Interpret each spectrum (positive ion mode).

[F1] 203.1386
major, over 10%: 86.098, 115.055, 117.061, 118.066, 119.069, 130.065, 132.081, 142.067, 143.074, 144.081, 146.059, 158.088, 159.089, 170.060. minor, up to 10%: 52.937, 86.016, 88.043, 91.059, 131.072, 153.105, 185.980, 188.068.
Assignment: Tentatively Ala-Leu, CC(C)CC(NC(=O)C(C)N)C(=O)O or a related isomer (C9H18N2O3, [M+H]+). Some main peaks are unassigned, so the spectrum may be mixed. Eluted at 0.6 min.

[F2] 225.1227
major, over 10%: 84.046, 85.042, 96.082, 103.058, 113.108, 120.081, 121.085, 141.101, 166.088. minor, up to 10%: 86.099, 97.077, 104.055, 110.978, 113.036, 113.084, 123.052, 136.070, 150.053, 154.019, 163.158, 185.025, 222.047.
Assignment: Precursor loses C5H7NO3 to 96.082. Tentative composition C11H17N2O3+. Eluted at 0.9 min.
Chance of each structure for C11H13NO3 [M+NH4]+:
- N-acetylphenylalanine, CC(=O)NC(Cc1ccccc1)C(=O)O 11%
- other 89%

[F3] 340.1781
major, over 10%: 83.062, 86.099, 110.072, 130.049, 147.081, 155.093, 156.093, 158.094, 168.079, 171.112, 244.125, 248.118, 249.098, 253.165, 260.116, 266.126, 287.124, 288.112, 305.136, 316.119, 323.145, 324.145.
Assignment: Reads as metal adduct ion. Eluted at 0.9 min.

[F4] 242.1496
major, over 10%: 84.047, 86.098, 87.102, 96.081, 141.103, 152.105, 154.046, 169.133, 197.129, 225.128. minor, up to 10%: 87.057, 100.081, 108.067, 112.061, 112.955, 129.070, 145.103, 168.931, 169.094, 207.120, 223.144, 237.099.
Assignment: Precursor loses CH3NO to 197.129. Tentative composition C11H20N3O3+. Eluted at 1.2 min.
Chance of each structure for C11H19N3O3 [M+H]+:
- CC(C)CC1NC(=O)C(CCC(N)=O)NC1=O 31%
- CCCCC(NC(=O)C1CCC(=O)N1)C(N)=O 3%
- CC(C)CC(NC(=O)C1CCC(=O)N1)C(N)=O 3%
- other 63%

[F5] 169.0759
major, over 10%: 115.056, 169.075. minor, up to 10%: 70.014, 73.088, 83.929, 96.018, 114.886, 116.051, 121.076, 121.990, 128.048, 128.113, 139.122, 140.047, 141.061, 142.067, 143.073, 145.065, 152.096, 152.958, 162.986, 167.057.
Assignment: Tentative composition C11H9N2+. Eluted at 2.6 min.

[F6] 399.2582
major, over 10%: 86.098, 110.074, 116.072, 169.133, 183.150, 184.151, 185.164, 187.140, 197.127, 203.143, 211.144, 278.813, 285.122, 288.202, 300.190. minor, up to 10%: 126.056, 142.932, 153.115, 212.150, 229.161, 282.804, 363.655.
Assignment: Likely formula C19H34N4O5 ([M+H]+, ion C19H35N4O5+). Class: Polypeptides. This scan alone may not settle the call. Eluted at 3.5 min.

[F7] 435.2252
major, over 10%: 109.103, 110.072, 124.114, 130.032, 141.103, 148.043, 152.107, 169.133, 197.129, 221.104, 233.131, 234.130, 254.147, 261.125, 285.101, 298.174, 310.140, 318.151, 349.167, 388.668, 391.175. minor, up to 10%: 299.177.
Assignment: Fragments with one fitting formula: 124.114 C8H14N+, 109.103 C8H13+. Eluted at 3.6 min.

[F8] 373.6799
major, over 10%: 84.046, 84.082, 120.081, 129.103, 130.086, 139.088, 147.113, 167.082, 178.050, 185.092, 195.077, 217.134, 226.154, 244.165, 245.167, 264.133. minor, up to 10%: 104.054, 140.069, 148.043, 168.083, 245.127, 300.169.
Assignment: Fragments with one fitting formula: 84.082 C5H10N+, 84.046 C4H6NO+. Often a marker: 84.082 (lysine or pipecolate immonium); isomers are possible. Eluted at 3.9 min.

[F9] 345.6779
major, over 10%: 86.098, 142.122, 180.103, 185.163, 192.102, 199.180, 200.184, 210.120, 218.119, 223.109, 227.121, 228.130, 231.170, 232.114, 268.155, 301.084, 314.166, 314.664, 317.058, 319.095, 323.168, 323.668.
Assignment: Fragments with one fitting formula: 86.098 C5H12N+. Often a marker: 86.098 (leucine or isoleucine immonium); isomers are possible. Eluted at 4.2 min.

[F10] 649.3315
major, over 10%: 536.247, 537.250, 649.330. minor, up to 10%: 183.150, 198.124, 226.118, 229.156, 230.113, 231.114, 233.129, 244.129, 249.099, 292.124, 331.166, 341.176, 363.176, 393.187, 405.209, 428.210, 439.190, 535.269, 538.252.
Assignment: Tentatively Isoleucine, L-prolyl-phenylalanyl-prolylglycyl-prolyl-, CCC(C)C(NC(=O)C1CCCN1C(=O)CNC(=O)C1CCCN1C(=O)C(Cc1ccccc1)NC(=O)C1CCCN1)C(=O)O or a related isomer (C32H46N6O7, [M+Na]+). Class: Polypeptides. This ion alone may not settle the call. Eluted at 4.7 min.

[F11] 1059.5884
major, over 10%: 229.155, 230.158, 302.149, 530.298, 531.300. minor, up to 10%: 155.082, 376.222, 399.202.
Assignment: Composition C54H79N10O12+; not identified further. Eluted at 4.8 min.

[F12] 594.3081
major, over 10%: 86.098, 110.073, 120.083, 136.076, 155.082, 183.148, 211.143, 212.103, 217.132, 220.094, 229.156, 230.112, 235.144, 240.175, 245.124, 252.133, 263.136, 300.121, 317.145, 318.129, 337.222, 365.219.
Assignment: Fragments with one fitting formula: 86.098 C5H12N+. Often a marker: 86.098 (leucine or isoleucine immonium); isomers are possible. Eluted at 4.9 min.

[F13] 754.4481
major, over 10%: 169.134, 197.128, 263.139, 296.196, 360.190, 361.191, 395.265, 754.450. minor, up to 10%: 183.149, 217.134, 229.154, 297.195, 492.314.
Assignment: Likely formula C39H59N7O8 ([M+H]+, ion C39H60N7O8+). Eluted at 5.0 min.
Chance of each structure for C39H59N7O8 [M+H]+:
- CC(C)C(N)C(=O)N1CCCC1C(=O)NC(C(=O)NC(C(=O)N1CCCC1C(=O)N1CCCC1C(=O)NC(Cc1ccccc1)C(=O)O)C(C)C)C(C)C (in silico) 12%
- other 88%

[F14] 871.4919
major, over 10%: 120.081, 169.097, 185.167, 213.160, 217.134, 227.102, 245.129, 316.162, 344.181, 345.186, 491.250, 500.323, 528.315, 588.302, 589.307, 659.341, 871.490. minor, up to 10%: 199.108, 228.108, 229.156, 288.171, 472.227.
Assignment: Likely formula C43H66N8O11 ([M+H]+, ion C43H67N8O11+). Eluted at 5.1 min.

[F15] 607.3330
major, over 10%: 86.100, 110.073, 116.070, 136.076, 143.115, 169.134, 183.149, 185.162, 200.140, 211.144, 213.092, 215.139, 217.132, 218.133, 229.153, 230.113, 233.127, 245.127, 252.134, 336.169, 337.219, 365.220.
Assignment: Fragments with one fitting formula: 116.070 C5H10NO2+. Eluted at 5.1 min.

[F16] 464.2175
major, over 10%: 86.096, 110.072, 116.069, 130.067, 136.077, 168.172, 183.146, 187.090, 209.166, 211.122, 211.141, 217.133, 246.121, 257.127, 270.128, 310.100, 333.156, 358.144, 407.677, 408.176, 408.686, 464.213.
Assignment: Fragments with one fitting formula: 86.096 C5H12N+. Often a marker: 86.096 (leucine or isoleucine immonium); isomers are possible. Eluted at 5.2 min.

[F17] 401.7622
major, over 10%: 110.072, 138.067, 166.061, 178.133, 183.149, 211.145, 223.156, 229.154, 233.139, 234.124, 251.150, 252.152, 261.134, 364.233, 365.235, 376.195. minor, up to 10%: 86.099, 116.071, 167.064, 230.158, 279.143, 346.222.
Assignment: Fragments with one fitting formula: 116.071 C5H10NO2+. Eluted at 5.2 min.

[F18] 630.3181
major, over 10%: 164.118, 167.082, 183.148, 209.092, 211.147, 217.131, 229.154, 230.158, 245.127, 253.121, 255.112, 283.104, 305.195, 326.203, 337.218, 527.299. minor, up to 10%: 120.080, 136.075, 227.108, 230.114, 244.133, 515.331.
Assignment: Candidate ion formulas, none certain: C36H44N3O7+ 0.24. Eluted at 5.2 min.

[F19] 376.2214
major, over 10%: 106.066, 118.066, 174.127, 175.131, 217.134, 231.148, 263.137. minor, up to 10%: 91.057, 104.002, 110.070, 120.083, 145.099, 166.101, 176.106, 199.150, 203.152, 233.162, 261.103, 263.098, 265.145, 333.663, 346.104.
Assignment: Tentative composition C20H30N3O4+. This scan alone may not settle the call. Eluted at 5.2 min.

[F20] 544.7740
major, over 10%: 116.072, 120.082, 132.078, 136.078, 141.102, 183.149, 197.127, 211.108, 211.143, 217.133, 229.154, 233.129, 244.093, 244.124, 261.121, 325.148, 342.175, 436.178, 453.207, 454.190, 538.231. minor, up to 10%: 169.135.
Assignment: Fragments with one fitting formula: 116.072 C5H10NO2+. Eluted at 5.3 min.

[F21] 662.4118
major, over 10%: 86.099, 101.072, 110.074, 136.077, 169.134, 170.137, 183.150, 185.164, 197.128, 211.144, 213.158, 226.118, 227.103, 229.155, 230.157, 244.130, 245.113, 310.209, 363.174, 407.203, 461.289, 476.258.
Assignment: Fragments with one fitting formula: 101.072 C4H9N2O+. Eluted at 5.3 min.

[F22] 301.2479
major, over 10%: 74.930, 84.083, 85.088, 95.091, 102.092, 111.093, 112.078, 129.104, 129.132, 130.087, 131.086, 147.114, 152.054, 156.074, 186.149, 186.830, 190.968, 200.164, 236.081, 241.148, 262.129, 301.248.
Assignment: Tentatively Lys-C10:0, CCCCCCCCCC(=O)NC(CCCCN)C(=O)O or a related isomer (C16H32N2O3, [M+H]+). Eluted at 5.5 min.
Chance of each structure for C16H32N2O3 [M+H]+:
- Lys-C10:0, CCCCCCCCCC(=O)NC(CCCCN)C(=O)O 32%
- other 68%

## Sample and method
Instrument: maxis
Preparation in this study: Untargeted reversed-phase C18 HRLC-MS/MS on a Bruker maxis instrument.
This injection: run type: medium control; medium: CA-MHB
Data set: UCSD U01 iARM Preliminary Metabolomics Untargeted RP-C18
